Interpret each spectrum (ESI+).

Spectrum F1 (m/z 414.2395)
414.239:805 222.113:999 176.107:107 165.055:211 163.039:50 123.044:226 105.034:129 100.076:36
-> Likely formula C23H31N3O4 ([M+H]+, ion C23H32N3O4+). Class: Benzene and substituted derivatives. Estimated probability 0.88. Retention time: 1.3 min.
Assigned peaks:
105.034 C7H5O+
123.044 C7H7O2+
163.039 C9H7O3+
165.055 C9H9O3+
176.107 C11H14NO+
222.113 C12H16NO3+
414.239 C23H32N3O4+ precursor
Possible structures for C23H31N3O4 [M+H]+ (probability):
0.20 O=C(CCc1ccc(O)c(O)c1)NCCCNCCCCNC(=O)c1ccccc1 (in silico)
0.80 not listed

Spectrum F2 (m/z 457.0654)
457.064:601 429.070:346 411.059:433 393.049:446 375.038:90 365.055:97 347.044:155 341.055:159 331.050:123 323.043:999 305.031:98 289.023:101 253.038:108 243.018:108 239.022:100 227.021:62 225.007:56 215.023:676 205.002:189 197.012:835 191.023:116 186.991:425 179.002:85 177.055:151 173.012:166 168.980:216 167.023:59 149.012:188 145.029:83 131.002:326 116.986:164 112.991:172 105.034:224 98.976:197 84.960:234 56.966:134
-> Likely metal adduct ion. Estimated probability 0.74. Retention time: 1.3 min.

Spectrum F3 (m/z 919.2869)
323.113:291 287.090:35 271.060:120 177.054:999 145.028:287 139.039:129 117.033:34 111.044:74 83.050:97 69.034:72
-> Tentative composition C43H51O22+. Estimated probability 0.87. Retention time: 1.7 min.
Assigned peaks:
69.034 C4H5O+
83.050 C5H7O+
111.044 C6H7O2+
139.039 C7H7O3+
145.028 C9H5O2+
177.054 C10H9O3+
271.060 C15H11O5+
323.113 C16H19O7+

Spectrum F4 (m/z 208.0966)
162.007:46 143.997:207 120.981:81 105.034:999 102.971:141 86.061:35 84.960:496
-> Composition C11H14NO3+; not identified further. This scan alone may not settle the call. Estimated probability 0.96. Retention time: 1.3 min.
Assigned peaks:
105.034 C7H5O+

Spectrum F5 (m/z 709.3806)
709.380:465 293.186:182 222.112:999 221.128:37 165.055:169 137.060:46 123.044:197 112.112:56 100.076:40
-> Tentative composition C38H53N4O9+. Estimated probability 0.79. Retention time: 1.5 min.
Assigned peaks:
112.112 C7H14N+
123.044 C7H7O2+
137.060 C8H9O2+
165.055 C9H9O3+
222.112 C12H16NO3+
293.186 C16H25N2O3+
709.380 C38H53N4O9+ precursor

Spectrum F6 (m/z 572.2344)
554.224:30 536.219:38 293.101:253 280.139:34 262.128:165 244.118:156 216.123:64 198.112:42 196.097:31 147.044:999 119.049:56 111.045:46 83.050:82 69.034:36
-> Likely formula C26H37NO13 ([M+H]+, ion C26H38NO13+). Estimated probability 0.83. Retention time: 1.3 min.
Assigned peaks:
83.050 C5H7O+
111.045 C6H7O2+
119.049 C8H7O+
147.044 C9H7O2+
198.112 C10H16NO3+
216.123 C10H18NO4+
244.118 C11H18NO5+
262.128 C11H20NO6+
293.101 C15H17O6+

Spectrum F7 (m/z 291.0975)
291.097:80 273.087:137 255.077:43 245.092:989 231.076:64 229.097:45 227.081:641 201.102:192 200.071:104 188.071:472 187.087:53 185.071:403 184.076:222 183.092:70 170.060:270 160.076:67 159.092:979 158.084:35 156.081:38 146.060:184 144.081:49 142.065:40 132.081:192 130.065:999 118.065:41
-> [M+H]+ of C14H14N2O5; best candidate, uncertain: Malonyltryptophan, O=C(O)CC(=O)NC(Cc1c[nH]c2ccccc12)C(=O)O. Estimated probability 0.68. Retention time: 1.5 min.
Assigned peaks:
118.065 C8H8N+
130.065 C9H8N+
132.081 C9H10N+
142.065 C10H8N+
144.081 C10H10N+
146.060 C9H8NO+
159.092 C10H11N2+
160.076 C10H10NO+
170.060 C11H8NO+
183.092 C12H11N2+
184.076 C12H10NO+
185.071 C11H9N2O+
187.087 C11H11N2O+
188.071 C11H10NO2+
200.071 C12H10NO2+ (C2H5NO3 lost)
201.102 C12H13N2O+ (C2H2O4 lost)
227.081 C13H11N2O2+ (CH2O2 + H2O lost)
229.097 C13H13N2O2+ (CH2O3 lost)
231.076 C12H11N2O3+ (C2H4O2 lost)
245.092 C13H13N2O3+ (CH2O2 lost)
255.077 C14H11N2O3+ (2 H2O lost)
273.087 C14H13N2O4+ (H2O lost)
291.097 C14H15N2O5+ precursor
Possible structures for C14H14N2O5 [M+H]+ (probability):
0.68 Malonyltryptophan, O=C(O)CC(=O)NC(Cc1c[nH]c2ccccc12)C(=O)O
0.32 not listed

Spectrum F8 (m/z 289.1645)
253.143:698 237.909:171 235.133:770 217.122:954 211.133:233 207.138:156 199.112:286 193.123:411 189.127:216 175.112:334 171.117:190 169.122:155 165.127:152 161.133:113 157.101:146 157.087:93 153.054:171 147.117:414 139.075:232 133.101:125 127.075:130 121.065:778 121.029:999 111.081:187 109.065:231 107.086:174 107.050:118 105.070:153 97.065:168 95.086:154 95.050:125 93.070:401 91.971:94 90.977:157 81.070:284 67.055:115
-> Likely formula C14H24O6 ([M+H]+, ion C14H25O6+). Estimated probability 0.76. Retention time: 1.5 min.
Assigned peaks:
67.055 C5H7+
81.070 C6H9+
93.070 C7H9+
95.050 C6H7O+
95.086 C7H11+
97.065 C6H9O+
105.070 C8H9+
107.050 C7H7O+
107.086 C8H11+
109.065 C7H9O+
111.081 C7H11O+
121.029 C7H5O2+
121.065 C8H9O+
127.075 C7H11O2+
133.101 C10H13+
139.075 C8H11O2+
147.117 C11H15+
153.054 C8H9O3+
157.087 C8H13O3+
157.101 C12H13+
161.133 C12H17+
165.127 C11H17O+
169.122 C10H17O2+
171.117 C13H15+
175.112 C12H15O+
189.127 C13H17O+
193.123 C12H17O2+ (C2H8O4 lost)
199.112 C14H15O+ (H10O5 lost)
207.138 C13H19O2+ (CH6O4 lost)
211.133 C12H19O3+ (C2H6O3 lost)
217.122 C14H17O2+ (H8O4 lost)
235.133 C14H19O3+ (3 H2O lost)
253.143 C14H21O4+ (2 H2O lost)
Possible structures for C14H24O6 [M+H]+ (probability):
0.16 3,10-dihydroxy-4,9-dimethyldodec-6-enedioic acid, CC(CC=CCC(C)C(O)CC(=O)O)C(O)CC(=O)O
0.84 not listed

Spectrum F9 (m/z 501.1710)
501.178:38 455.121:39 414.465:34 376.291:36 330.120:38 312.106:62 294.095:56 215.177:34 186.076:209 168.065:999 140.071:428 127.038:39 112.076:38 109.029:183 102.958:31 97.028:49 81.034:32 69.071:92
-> Candidate ion formulas, none certain: C21H29N2O12+ (score 0.53, explains 86%). The first would be C21H28N2O12 as [M+H]+. Assuming C21H29N2O12+: fragments: 186.076 C8H12NO4+, 168.065 C8H10NO3+, 140.071 C7H10NO2+, 109.029 C6H5O2+, 97.028 C5H5O2+, 69.071 C5H9+. Retention time: 1.3 min.

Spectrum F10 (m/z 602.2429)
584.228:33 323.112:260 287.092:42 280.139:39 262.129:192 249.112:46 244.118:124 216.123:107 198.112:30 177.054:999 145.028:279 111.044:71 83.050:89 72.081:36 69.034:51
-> Likely formula C27H39NO14 ([M+H]+, ion C27H40NO14+). Estimated probability 0.83. Retention time: 1.4 min.
Assigned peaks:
69.034 C4H5O+
83.050 C5H7O+
111.044 C6H7O2+
145.028 C9H5O2+
177.054 C10H9O3+
216.123 C10H18NO4+
244.118 C11H18NO5+
249.112 C14H17O4+
262.129 C11H20NO6+
287.092 C16H15O5+
323.112 C16H19O7+

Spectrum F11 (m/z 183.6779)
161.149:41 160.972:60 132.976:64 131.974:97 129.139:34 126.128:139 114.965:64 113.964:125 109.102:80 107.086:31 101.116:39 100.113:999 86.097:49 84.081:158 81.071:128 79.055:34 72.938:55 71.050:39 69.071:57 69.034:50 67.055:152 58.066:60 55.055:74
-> Not annotated. Retention time: 1.6 min.

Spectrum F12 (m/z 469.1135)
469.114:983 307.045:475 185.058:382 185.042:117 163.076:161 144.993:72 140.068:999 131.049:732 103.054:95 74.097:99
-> Small ions: 103.054 C8H7+, 74.097 C4H12N+. Retention time: 1.5 min.

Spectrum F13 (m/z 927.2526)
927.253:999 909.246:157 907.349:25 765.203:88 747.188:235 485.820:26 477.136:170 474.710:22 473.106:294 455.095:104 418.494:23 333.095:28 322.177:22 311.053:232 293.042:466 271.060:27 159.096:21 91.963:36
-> Likely formula C42H48O22 ([M+Na]+, ion C42H48NaO22+). Estimated probability 0.83. Retention time: 1.4 min.
Assigned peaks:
271.060 C15H11O5+
293.042 C15H10NaO5+
311.053 C15H12NaO6+
333.095 C15H18NaO7+
455.095 C21H20NaO10+
747.188 C36H36NaO16+
765.203 C36H38NaO17+
909.246 C42H46NaO21+ (H2O lost)
927.253 C42H48NaO22+ precursor

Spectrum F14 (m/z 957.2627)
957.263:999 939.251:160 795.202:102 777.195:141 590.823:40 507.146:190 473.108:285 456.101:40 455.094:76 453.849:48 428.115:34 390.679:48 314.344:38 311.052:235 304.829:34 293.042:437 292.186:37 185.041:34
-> Tentative composition C43H50NaO23+. Another ion of the same compound would help confirm this. Estimated probability 0.59. Retention time: 1.5 min.
Assigned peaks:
293.042 C15H10NaO5+
311.052 C15H12NaO6+
795.202 C35H39O21+
939.251 C43H48NaO22+ (H2O lost)
957.263 C43H50NaO23+ precursor

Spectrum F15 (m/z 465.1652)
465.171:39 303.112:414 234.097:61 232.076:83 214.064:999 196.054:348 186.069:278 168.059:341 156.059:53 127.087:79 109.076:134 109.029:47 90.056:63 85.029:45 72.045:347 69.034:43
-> Losses from the precursor: C6H10O5 to 303.112. Small ions: 127.087 C6H11N2O+, 109.076 C6H9N2+, 90.056 C3H8NO2+, 72.045 C3H6NO+. Candidate ion formulas, none certain: C17H29N4O9S+ (score 0.16, explains 96%). Retention time: 1.4 min.

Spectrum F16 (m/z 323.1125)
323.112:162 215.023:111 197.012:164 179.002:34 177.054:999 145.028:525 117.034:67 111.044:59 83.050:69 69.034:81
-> Tentatively COc1cc(C=CC(=O)OC2C(C)OC(O)C(O)C2O)ccc1O or a related isomer (C16H20O8, [M+H-H2O]+). Estimated probability 0.52. Retention time: 1.6 min.
Assigned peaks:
69.034 C4H5O+
83.050 C5H7O+
111.044 C6H7O2+
117.034 C8H5O+
145.028 C9H5O2+
177.054 C10H9O3+
323.112 C16H19O7+ precursor
Possible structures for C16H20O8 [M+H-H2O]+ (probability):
0.40 COc1cc(C=CC(=O)OC2C(C)OC(O)C(O)C2O)ccc1O
0.06 COc1cc(C=CC(=O)OC2C(O)C(C)OC(O)C2O)ccc1O
0.06 COc1cc(C=CC(=O)OC2C(O)OC(C)C(O)C2O)ccc1O
0.48 not listed

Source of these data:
Sample origin: Solanum tuberosum
Acquired on: Orbitrap
Extract: methanol with 1% acetic acid
Material: tuber skin (periderm)
Keywords: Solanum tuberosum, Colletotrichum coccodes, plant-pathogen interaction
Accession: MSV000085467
